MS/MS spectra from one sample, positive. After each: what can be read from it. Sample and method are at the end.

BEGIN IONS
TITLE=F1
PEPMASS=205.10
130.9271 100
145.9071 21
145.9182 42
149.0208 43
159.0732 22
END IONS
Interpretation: Reads as inorganic or metal-containing ion. This scan alone may not settle the call. tR 1.2 min.

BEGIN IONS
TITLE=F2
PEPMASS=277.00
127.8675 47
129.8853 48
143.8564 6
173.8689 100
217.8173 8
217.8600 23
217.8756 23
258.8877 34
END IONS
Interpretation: Reads as inorganic or metal-containing ion. tR 1.2 min.

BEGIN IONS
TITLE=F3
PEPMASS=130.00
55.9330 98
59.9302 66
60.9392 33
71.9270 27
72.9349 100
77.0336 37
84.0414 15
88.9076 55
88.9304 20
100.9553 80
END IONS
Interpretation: Reads as inorganic or metal-containing ion. tR 1.2 min.

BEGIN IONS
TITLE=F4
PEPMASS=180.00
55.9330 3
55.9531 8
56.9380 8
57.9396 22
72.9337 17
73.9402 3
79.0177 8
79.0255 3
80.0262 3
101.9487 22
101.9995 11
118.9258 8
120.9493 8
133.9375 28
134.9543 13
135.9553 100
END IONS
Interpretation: Reads as inorganic or metal-containing ion. tR 1.2 min.

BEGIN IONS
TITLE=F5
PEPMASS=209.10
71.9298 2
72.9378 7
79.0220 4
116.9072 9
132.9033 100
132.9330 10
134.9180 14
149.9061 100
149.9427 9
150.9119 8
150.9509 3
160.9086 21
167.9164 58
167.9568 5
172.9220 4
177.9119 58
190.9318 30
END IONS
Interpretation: Reads as inorganic or metal-containing ion. tR 1.2 min.

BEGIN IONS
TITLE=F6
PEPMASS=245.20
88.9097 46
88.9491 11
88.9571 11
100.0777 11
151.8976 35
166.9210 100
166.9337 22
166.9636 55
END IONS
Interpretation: Reads as inorganic or metal-containing ion. tR 1.2 min.

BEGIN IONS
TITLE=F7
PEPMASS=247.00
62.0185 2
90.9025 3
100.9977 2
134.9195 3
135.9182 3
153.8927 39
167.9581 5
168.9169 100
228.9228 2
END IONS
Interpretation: Reads as inorganic or metal-containing ion. tR 1.2 min.

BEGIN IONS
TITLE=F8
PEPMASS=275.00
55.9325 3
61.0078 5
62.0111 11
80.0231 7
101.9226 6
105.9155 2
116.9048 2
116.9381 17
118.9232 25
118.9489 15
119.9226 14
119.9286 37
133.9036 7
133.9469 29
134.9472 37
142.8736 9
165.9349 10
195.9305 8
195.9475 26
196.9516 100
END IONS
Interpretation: Reads as inorganic or metal-containing ion. tR 1.2 min.

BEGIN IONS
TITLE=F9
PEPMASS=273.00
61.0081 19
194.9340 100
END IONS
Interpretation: Reads as inorganic or metal-containing ion. This scan alone may not settle the call. tR 1.3 min.

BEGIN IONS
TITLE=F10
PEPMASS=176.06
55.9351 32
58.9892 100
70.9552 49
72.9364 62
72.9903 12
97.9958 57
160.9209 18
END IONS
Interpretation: Reads as inorganic or metal-containing ion. This scan alone may not settle the call. tR 1.3 min.

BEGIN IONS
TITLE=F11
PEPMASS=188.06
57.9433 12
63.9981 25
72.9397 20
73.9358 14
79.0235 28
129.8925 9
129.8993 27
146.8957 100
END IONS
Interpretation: Reads as inorganic or metal-containing ion. This scan alone may not settle the call. tR 1.3 min.

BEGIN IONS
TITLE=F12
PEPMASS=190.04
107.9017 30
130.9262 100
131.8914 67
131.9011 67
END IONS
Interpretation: Reads as inorganic or metal-containing ion. This scan alone may not settle the call. tR 1.3 min.

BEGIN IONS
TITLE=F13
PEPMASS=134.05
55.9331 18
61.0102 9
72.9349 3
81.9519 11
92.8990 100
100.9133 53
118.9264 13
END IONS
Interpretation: Reads as inorganic or metal-containing ion. tR 1.3 min.

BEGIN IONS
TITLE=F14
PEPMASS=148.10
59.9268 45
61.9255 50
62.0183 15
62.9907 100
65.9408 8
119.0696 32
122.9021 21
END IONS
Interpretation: Reads as inorganic or metal-containing ion. This scan alone may not settle the call. tR 1.3 min.

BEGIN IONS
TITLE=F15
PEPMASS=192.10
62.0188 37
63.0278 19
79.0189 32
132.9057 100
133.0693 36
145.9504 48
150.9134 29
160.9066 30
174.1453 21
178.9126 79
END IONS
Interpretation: Reads as inorganic or metal-containing ion. This scan alone may not settle the call. tR 1.3 min.

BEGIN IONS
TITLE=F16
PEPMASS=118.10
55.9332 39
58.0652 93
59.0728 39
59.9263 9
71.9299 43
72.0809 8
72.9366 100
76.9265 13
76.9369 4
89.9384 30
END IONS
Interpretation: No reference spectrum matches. No confident formula. The spectrum may be mixed. tR 1.3 min.

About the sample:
Mass spectrometer: ABI Sciex 5600 TripleTOF
Run type: standard
Run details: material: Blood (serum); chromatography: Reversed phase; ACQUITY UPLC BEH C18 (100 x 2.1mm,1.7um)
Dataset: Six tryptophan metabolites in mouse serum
